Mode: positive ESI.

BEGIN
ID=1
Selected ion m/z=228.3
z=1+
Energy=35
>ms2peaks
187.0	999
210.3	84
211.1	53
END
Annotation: Best ion formula, uncertain: C15H34N+. Retention 2024 s.

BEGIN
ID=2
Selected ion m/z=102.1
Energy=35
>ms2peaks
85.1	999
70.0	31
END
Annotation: Best ion formula, uncertain: C5H12NO+. A better scan would help confirm this. Retention 2010 s.

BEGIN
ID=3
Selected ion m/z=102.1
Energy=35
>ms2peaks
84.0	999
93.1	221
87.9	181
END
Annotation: Best ion formula, uncertain: C5H12NO+. A better scan would help confirm this. Retention 2016 s.

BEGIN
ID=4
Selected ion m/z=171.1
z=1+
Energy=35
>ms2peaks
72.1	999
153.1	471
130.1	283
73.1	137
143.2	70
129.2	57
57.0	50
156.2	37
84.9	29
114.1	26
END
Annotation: Best ion formula, uncertain: C9H19N2O+. A better scan would help confirm this. Retention 2008 s.

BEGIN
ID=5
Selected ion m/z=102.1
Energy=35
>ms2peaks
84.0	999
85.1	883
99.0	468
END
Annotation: Best ion formula, uncertain: C5H12NO+. A better scan would help confirm this. Retention 2022 s.

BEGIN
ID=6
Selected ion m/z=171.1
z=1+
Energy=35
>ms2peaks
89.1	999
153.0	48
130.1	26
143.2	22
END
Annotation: Best ion formula, uncertain: C9H19N2O+. A better scan would help confirm this. Retention 2014 s.

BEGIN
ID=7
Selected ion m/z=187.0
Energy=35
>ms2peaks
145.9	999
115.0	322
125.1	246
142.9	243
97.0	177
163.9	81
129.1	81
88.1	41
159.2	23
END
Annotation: Reads as inorganic or metal-containing ion. A better scan would help confirm this. Retention 2011 s.

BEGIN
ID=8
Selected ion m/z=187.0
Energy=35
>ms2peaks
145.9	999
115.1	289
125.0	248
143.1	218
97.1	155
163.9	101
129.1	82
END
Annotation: Reads as inorganic or metal-containing ion. A better scan would help confirm this. Retention 2008 s.

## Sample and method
Listed for the study as a whole: Physcomitrium patens, blank sample
Mass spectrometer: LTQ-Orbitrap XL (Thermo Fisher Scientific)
Sample metadata: tissue: gametophore; organism: Physcomitrium patens; strain: Gransden; treatment: 18O treatment
Data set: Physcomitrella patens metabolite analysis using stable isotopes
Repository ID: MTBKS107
